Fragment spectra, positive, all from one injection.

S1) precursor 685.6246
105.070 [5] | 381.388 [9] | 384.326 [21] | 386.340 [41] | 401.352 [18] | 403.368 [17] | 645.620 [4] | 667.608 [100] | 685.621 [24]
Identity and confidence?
C44H81N2O3+; most likely C44H80N2O3 as [M+H]+. No structure assigned. Elutes at 11.2 min.

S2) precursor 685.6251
105.070 [7] [C8H9+] | 355.299 [5] | 384.326 [33] [C26H42NO+] | 386.342 [51] [C26H44NO+] | 401.352 [25] [C26H45N2O+] | 403.365 [20] | 667.613 [100] [C44H79N2O2+ (loss of H2O)] | 685.624 [22] [C44H81N2O3+ precursor]
Best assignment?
C44H81N2O3+; most likely C44H80N2O3 as [M+H]+. No structure assigned. Class: Fatty Acyls. Estimated probability 0.88. Elutes at 11.1 min.
Ranked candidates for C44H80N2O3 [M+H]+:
CCCCCCCCCCCCCCCCCC(=O)NCc1cccc(CNC(=O)CCCCCCCCCCC(O)CCCCCC)c1: 0.12
CCCCCCCCCCCCCCCCCC(=O)NCc1cccc(CNC(=O)CCCCCCCCCCCCCCCCCO)c1 (in silico): 0.03
not listed: 0.85

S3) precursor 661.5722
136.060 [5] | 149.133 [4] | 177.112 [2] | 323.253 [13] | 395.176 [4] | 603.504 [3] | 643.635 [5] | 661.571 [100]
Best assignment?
Tentative composition C40H78NaO5+. This ion alone may not settle the call. Elutes at 11.2 min.

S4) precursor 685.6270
105.071 [5] [C8H9+] | 381.384 [6] [C24H49N2O+] | 384.327 [28] [C26H42NO+] | 386.343 [45] [C26H44NO+] | 401.354 [21] [C26H45N2O+] | 403.368 [21] [C26H47N2O+] | 667.611 [100] [C44H79N2O2+ (loss of H2O)] | 685.625 [24] [C44H81N2O3+ precursor]
Annotation?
C44H81N2O3+; most likely C44H80N2O3 as [M+H]+. No structure assigned. Class: Fatty Acyls. Estimated probability 0.88. Elutes at 11.1 min.
Ranked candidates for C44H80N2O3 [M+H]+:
CCCCCCCCCCCCCCCCCC(=O)NCc1cccc(CNC(=O)CCCCCCCCCCC(O)CCCCCC)c1: 0.12
CCCCCCCCCCCCCCCCCC(=O)NCc1cccc(CNC(=O)CCCCCCCCCCCCCCCCCO)c1 (in silico): 0.03
not listed: 0.85

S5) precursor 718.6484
384.326 [37] | 401.353 [34] [C26H45N2O+] | 665.597 [100] [C44H77N2O2+ (loss of 2 H2O + NH3)] | 683.605 [22] [C44H79N2O3+ (loss of H2O + NH3)] | 701.615 [42] [C44H81N2O4+ (loss of NH3)]
Best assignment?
C44H84N3O4+; most likely C44H80N2O4 as [M+NH4]+. No structure assigned. Estimated probability 0.72. Elutes at 11.1 min.
Ranked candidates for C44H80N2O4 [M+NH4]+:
CCCCCCC(O)CCCCCCCCCCC(=O)NCc1cccc(CNC(=O)CCCCCCCCCCC(O)CCCCCC)c1: 0.30
CCCCCCC(O)CCCCCCCCCCC(=O)NCc1ccc(CNC(=O)CCCCCCCCCCC(O)CCCCCC)cc1: 0.08
not listed: 0.62

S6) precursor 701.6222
355.299 [7] | 384.326 [50] [C26H42NO+] | 401.353 [41] [C26H45N2O+] | 665.597 [100] [C44H77N2O2+ (loss of 2 H2O)] | 666.604 [8] | 683.608 [21] [C44H79N2O3+ (loss of H2O)] | 701.619 [33] [C44H81N2O4+ precursor]
What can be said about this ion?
Tentatively CCCCCCC(O)CCCCCCCCCCC(=O)NCc1cccc(CNC(=O)CCCCCCCCCCC(O)CCCCCC)c1 or a related isomer (C44H80N2O4, [M+H]+). Estimated probability 0.55. Elutes at 11.1 min.
Ranked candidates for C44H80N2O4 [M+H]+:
CCCCCCC(O)CCCCCCCCCCC(=O)NCc1cccc(CNC(=O)CCCCCCCCCCC(O)CCCCCC)c1: 0.55
CCCCCCC(O)CCCCCCCCCCC(=O)NCc1ccc(CNC(=O)CCCCCCCCCCC(O)CCCCCC)cc1: 0.05
not listed: 0.40

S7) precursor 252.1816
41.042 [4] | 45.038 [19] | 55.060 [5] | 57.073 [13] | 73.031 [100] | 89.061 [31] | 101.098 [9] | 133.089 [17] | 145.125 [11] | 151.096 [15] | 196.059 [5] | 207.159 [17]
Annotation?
The ion is C11H26NO5+. This ion alone may not settle the call. Much of the strong signal is not assigned to this ion. Elutes at 11.1 min.

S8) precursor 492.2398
91.056 [7] [C7H7+] | 105.071 [23] [C8H9+] | 107.050 [29] [C7H7O+] | 119.051 [6] | 121.065 [13] [C8H9O+] | 131.049 [5] [C9H7O+] | 133.065 [46] [C9H9O+] | 145.065 [27] [C10H9O+] | 147.082 [13] [C10H11O+] | 159.082 [18] [C11H11O+] | 163.076 [61] [C10H11O2+] | 171.080 [7] [C12H11O+] | 177.091 [8] [C11H13O2+] | 189.090 [13] [C12H13O2+] | 207.101 [7] [C12H15O3+] | 249.092 [5] [C17H13O2+] | 251.109 [6] [C17H15O2+] | 265.126 [8] | 267.099 [8] | 269.114 [6] | 277.123 [5] [C19H17O2+] | 289.123 [5] [C20H17O2+] | 295.133 [7] [C19H19O3+] | 325.145 [17] [C20H21O4+] | 413.165 [5] | 457.182 [7] | 457.203 [5] [C29H29O5+ (loss of H2O + NH3)] | 492.237 [100] [C29H34NO6+ precursor]
What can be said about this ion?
C29H34NO6+; most likely C29H30O6 as [M+NH4]+. No structure assigned. Estimated probability 0.95. Elutes at 11.1 min.
Ranked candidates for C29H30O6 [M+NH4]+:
c1ccc(OCC2CO2)c(Cc2cccc(Cc3ccccc3OCC3CO3)c2OCC2CO2)c1: 0.09
CC(c1ccc(OCC2CO2)cc1)(c1ccc(OCC2CO2)cc1)c1ccc(OCC2CO2)cc1: 0.06
c1cc(OCC2CO2)ccc1Cc1ccc(Cc2ccc(OCC3CO3)cc2)c(OCC2CO2)c1: 0.04
not listed: 0.81

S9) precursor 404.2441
57.072 [8] | 60.082 [11] [C3H10N+] | 75.046 [8] | 91.054 [9] [C7H7+] | 103.057 [15] | 105.070 [44] [C8H9+] | 107.050 [62] [C7H7O+] | 109.067 [11] | 115.059 [9] | 119.087 [14] [C9H11+] | 121.066 [22] [C8H9O+] | 131.047 [9] | 132.055 [7] | 133.065 [100] [C9H9O+] | 145.067 [21] [C10H9O+] | 147.080 [40] [C10H11O+] | 147.087 [9] | 159.084 [13] | 163.075 [87] [C10H11O2+] | 165.088 [13] | 171.084 [14] | 173.094 [8] | 181.085 [19] [C10H13O3+] | 189.091 [12] [C12H13O2+] | 210.070 [8] | 237.148 [19] [C14H21O3+] | 263.164 [10] [C16H23O3+] | 295.143 [8]
What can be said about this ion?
C23H34NO5+; most likely C23H33NO5 as [M+H]+. No structure assigned. Estimated probability 0.87. Elutes at 11.1 min.

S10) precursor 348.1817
77.038 [6] [C6H5+] | 79.054 [8] [C6H7+] | 87.048 [8] | 91.055 [21] [C7H7+] | 105.070 [63] [C8H9+] | 107.049 [43] [C7H7O+] | 117.068 [5] | 119.083 [5] | 121.065 [20] [C8H9O+] | 131.052 [9] | 133.064 [100] [C9H9O+] | 135.079 [5] [C9H11O+] | 145.063 [10] | 147.082 [5] [C10H11O+] | 163.075 [17] [C10H11O2+] | 181.087 [19] [C10H13O3+] | 207.104 [9] [C12H15O3+]
What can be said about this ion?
C19H26NO5+; most likely C19H22O5 as [M+NH4]+. No structure assigned. Estimated probability 0.75. Elutes at 11.2 min.
Ranked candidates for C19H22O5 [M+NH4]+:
OCC(O)COc1ccc(Cc2ccc(OCC3CO3)cc2)cc1: 0.18
OCC(O)COc1ccccc1Cc1ccccc1OCC1CO1: 0.06
OCC(O)COc1ccccc1Cc1ccc(OCC2CO2)cc1: 0.05
not listed: 0.71

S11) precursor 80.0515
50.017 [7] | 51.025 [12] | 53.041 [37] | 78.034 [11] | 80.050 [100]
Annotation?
The ion is C5H6N+. Elutes at 11.1 min.

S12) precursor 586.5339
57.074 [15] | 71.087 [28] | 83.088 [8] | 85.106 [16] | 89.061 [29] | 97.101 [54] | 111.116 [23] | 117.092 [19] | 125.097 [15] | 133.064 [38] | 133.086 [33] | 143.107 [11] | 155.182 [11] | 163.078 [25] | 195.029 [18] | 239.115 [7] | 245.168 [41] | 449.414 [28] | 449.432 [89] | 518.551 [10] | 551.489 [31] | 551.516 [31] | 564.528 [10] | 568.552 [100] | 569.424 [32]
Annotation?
Small ions: 111.116 C8H15+, 97.101 C7H13+, 89.061 C4H9O2+. Formula: undetermined. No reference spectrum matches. Elutes at 11.3 min.

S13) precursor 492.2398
57.034 [4] [C3H5O+] | 91.056 [6] | 105.070 [15] [C8H9+] | 107.050 [30] [C7H7O+] | 115.055 [6] [C9H7+] | 121.065 [10] [C8H9O+] | 131.089 [5] | 133.065 [29] [C9H9O+] | 145.066 [24] [C10H9O+] | 147.079 [8] | 159.082 [12] [C11H11O+] | 163.076 [49] [C10H11O2+] | 171.079 [4] [C12H11O+] | 189.092 [10] [C12H13O2+] | 207.104 [6] | 219.099 [5] | 233.100 [5] [C10H17O6+] | 239.110 [4] | 251.107 [4] [C17H15O2+] | 265.125 [6] [C18H17O2+] | 267.105 [6] | 269.121 [4] | 295.131 [6] [C19H19O3+] | 307.138 [7] | 325.145 [12] [C20H21O4+] | 351.165 [7] | 457.211 [9] | 492.237 [100] [C29H34NO6+ precursor]
Identity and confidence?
C29H34NO6+; most likely C29H30O6 as [M+NH4]+. No structure assigned. Estimated probability 0.94. Elutes at 11.1 min.
Ranked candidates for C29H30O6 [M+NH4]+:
c1ccc(OCC2CO2)c(Cc2cccc(Cc3ccccc3OCC3CO3)c2OCC2CO2)c1: 0.09
CC(c1ccc(OCC2CO2)cc1)(c1ccc(OCC2CO2)cc1)c1ccc(OCC2CO2)cc1: 0.06
c1cc(OCC2CO2)ccc1Cc1ccc(Cc2ccc(OCC3CO3)cc2)c(OCC2CO2)c1: 0.04
not listed: 0.81

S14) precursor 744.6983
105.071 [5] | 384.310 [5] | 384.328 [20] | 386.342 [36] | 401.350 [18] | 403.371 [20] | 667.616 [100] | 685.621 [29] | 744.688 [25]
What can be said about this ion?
Losses from the precursor: C3H9N to 685.621. Ranked ion formulas (unconfirmed): C47H90N3O3+ (81% of fragment height). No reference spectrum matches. Elutes at 11.1 min.

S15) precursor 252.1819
45.037 [34] | 55.059 [7] | 57.073 [12] | 73.030 [100] [C3H5O2+] | 88.940 [5] | 89.061 [37] [C4H9O2+] | 101.097 [17] [C6H13O+] | 133.085 [6] [C6H13O3+] | 151.098 [19] [C6H15O4+] | 207.161 [13] [C10H23O4+ (loss of CH3NO)]
Best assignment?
Tentatively 2-[2-(2-butoxyethoxy)ethoxy]ethyl formate, CCCCOCCOCCOCCOC=O (C11H22O5, [M+NH4]+). Class: Carboxylic acids and derivatives. Estimated probability 0.53. Elutes at 11.1 min.
Ranked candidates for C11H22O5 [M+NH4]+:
2-[2-(2-butoxyethoxy)ethoxy]ethyl formate, CCCCOCCOCCOCCOC=O: 0.53
not listed: 0.47

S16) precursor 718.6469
384.327 [39] | 401.353 [32] [C26H45N2O+] | 665.597 [100] [C44H77N2O2+ (loss of 2 H2O + NH3)] | 666.599 [5] | 683.605 [22] [C44H79N2O3+ (loss of H2O + NH3)] | 701.620 [47] [C44H81N2O4+ (loss of NH3)]
Annotation?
C44H84N3O4+; most likely C44H80N2O4 as [M+NH4]+. No structure assigned. Estimated probability 0.72. Elutes at 11.2 min.
Ranked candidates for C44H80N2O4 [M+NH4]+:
CCCCCCC(O)CCCCCCCCCCC(=O)NCc1cccc(CNC(=O)CCCCCCCCCCC(O)CCCCCC)c1: 0.30
CCCCCCC(O)CCCCCCCCCCC(=O)NCc1ccc(CNC(=O)CCCCCCCCCCC(O)CCCCCC)cc1: 0.08
not listed: 0.62

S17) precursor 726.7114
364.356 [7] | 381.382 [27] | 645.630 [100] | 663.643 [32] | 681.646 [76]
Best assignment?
Ranked ion formulas (unconfirmed): C49H92NO2+ (72% of fragment height). Under C49H92NO2+: peaks explained: 663.643 C47H83O+, 645.630 C47H81+, 364.356 C24H46NO+. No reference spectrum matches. Elutes at 11.1 min.

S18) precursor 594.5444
60.083 [4] | 109.103 [5] [C8H13+] | 123.113 [4] | 133.104 [6] | 273.255 [6] | 273.267 [8] | 286.275 [11] [C17H36NO2+] | 290.285 [66] [C20H36N+] | 291.273 [4] | 382.327 [16] | 558.509 [19] | 558.538 [15] | 576.533 [100] [C37H70NO3+ (loss of H2O)] | 594.552 [5] [C37H72NO4+ precursor]
Identity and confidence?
Likely the lipid Cer 37:2;O3 (C37H71NO4, [M+H]+). Estimated probability 0.84. Elutes at 11.3 min.

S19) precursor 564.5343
79.056 [5] [C6H7+] | 174.086 [4] | 195.037 [16] | 259.249 [10] | 264.266 [28] | 270.279 [16] [C17H36NO+] | 276.227 [14] | 276.269 [100] [C19H34N+] | 277.248 [19] | 290.286 [9] [C20H36N+] | 294.274 [6] | 308.294 [9] [C20H38NO+] | 318.291 [12] | 319.279 [18] | 360.327 [7] | 361.327 [23] | 371.052 [18] | 395.185 [5] | 528.507 [10] | 546.499 [9] | 546.526 [91] [C36H68NO2+ (loss of H2O)]
What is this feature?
Tentatively the lipid Cer 36:2;O2 (C36H69NO3, [M+H]+). Estimated probability 0.56. Elutes at 11.3 min.

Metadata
Source given for the study: unidentified soil organisms
MS platform: TripleTOF 5600
Material: soil
Method: positive mode, TripleTOF 5600
Dataset: Nitrogen deposition soil samples
Keywords: untargeted soil metabolomics
